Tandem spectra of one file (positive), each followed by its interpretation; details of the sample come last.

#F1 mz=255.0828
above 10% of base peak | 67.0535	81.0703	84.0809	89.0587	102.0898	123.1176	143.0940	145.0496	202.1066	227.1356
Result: No confident match or formula. Retention 9.0 min.

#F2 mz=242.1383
above 10% of base peak | 80.0488 [C5H6N+ loss of C7H14O4]	96.0796	138.0918 [C8H12NO+ loss of C4H8O3]	139.0913	140.0856	150.0907 [C9H12NO+ loss of C3H8O3]	224.1300	242.1383 [C12H20NO4+ precursor]
below 10% | 132.0649 [C5H10NO3+ loss of C7H10O]	137.0832
Result: Best ion formula, uncertain: C12H20NO4+. Confidence 0.82. Retention 8.0 min.

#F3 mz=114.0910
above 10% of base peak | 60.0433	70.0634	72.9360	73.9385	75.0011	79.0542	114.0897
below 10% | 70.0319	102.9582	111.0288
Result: Losses from the precursor: H2O + NH3 to 79.0542. Retention 9.1 min.

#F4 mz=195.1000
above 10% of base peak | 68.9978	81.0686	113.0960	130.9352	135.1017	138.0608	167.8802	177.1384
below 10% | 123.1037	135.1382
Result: No annotation. Retention 9.5 min.

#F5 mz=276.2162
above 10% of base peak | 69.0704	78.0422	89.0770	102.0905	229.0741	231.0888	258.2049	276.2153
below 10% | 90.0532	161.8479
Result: Best ion formula, uncertain: C14H30NO4+. Retention 10.8 min.

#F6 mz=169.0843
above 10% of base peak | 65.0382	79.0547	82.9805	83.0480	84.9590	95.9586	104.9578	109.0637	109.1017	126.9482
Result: Losses from the precursor: C2H4O2 to 109.0637. Retention 10.5 min.

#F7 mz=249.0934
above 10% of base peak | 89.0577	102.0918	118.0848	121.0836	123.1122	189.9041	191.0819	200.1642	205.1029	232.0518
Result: Losses from the precursor: CO2 to 205.1029. Retention 9.5 min.

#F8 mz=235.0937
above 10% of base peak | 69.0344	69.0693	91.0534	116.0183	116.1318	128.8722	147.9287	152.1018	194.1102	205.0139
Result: No annotation. Retention 10.8 min.

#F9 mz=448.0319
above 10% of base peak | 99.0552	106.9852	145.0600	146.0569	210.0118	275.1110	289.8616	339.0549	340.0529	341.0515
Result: No confident match or formula. Retention 9.9 min.

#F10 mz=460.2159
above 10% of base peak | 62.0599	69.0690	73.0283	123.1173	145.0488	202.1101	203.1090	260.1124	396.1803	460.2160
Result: No confident match or formula. Retention 9.8 min.

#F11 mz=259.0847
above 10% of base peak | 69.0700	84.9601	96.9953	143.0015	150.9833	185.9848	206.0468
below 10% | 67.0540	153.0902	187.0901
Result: No annotation. Retention 10.1 min.

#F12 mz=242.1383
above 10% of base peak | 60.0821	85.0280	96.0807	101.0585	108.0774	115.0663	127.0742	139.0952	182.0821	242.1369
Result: C12H20NO4+; most likely C12H19NO4 as [M+H]+. No structure assigned. Retention 8.5 min.

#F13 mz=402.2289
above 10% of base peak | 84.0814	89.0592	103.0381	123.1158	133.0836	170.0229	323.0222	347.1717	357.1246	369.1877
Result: No confident match or formula. Retention 10.5 min.

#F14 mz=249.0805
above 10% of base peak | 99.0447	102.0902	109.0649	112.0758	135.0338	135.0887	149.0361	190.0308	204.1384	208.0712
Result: Ranked ion formulas (unconfirmed): C11H13N4OS+, score 0.84. The first would be C11H12N4OS as [M+H]+. Assuming C11H13N4OS+: peaks explained: 112.0758 C6H10NO+, 109.0649 C7H9O+. Retention 9.4 min.

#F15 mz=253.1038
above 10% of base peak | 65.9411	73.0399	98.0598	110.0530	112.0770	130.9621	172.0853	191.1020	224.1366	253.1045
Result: Losses from the precursor: C6H12O6 to 73.0399. Retention 10.5 min.

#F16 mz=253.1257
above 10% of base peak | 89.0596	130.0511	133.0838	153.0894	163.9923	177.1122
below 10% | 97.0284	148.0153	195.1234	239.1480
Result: No annotation. Retention 8.6 min.

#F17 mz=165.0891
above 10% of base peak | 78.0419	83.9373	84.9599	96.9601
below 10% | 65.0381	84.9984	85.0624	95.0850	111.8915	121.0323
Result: No annotation. Retention 10.9 min.

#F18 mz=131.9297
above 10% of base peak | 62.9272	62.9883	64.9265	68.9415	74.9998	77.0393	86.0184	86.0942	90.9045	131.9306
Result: Likely inorganic or metal-containing ion. A better scan would help confirm this. Confidence 0.78. Retention 8.3 min.

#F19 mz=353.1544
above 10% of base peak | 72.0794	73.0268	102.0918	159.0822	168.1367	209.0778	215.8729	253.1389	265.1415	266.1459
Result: No confident match or formula. Retention 11.0 min.

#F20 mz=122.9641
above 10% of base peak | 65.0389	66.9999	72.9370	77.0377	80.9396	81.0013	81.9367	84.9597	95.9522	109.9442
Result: Likely inorganic or metal-containing ion. Confidence 0.80. Retention 8.5 min.

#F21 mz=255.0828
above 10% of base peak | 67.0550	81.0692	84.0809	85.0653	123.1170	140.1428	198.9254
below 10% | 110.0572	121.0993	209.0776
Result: Unassigned. Retention 8.1 min.

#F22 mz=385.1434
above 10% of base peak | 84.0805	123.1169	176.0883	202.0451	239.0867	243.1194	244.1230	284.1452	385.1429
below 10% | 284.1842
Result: Losses from the precursor: C2H8NO4P to 244.1230, C6H10O4 to 239.0867. Retention 10.0 min.

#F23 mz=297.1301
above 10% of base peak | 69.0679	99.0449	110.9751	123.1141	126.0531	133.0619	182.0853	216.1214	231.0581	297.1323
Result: No annotation. Retention 10.6 min.

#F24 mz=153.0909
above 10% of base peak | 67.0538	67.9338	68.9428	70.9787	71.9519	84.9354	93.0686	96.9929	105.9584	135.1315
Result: Ion formula C9H13O2+; adduct and structure open. Much of the strong signal is not assigned to this ion. Retention 9.6 min.

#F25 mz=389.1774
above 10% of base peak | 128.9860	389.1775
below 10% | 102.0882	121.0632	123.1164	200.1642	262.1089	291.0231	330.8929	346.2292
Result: Unassigned. Retention 9.7 min.

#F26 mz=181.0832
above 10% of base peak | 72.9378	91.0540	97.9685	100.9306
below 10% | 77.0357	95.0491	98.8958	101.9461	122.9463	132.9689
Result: Unknown. Retention 8.5 min.

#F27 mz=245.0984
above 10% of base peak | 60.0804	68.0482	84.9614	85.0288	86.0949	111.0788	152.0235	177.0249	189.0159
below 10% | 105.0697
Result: Unassigned. Retention 9.3 min.

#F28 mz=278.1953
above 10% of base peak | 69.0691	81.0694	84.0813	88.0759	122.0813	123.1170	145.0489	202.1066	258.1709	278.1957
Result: Ranked ion formulas (unconfirmed): C13H28NO5+, score 0.70. Assuming C13H28NO5+: fragments: 145.0489 C6H9O4+, 123.1170 C9H15+, 81.0694 C6H9+, 69.0691 C5H9+. Retention 10.1 min.

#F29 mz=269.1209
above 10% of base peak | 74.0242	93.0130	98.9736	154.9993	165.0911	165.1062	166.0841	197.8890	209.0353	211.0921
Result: Unassigned. Retention 9.2 min.

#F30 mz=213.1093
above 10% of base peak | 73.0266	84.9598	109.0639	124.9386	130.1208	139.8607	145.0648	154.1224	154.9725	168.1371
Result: Best ion formula, uncertain: C9H18NaO4+. This ion alone may not settle the call. Much of the strong signal is not assigned to this ion. Retention 10.8 min.

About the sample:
Organism: Homo sapiens
Mass spectrometer: 6540 Q-TOF LC/MS
Sample: treatment: IL-12/IL-18 cytokines; time: 16 h; material: MAIT cells (CD161+ TCR Va7.2+), intracellular extract
Title: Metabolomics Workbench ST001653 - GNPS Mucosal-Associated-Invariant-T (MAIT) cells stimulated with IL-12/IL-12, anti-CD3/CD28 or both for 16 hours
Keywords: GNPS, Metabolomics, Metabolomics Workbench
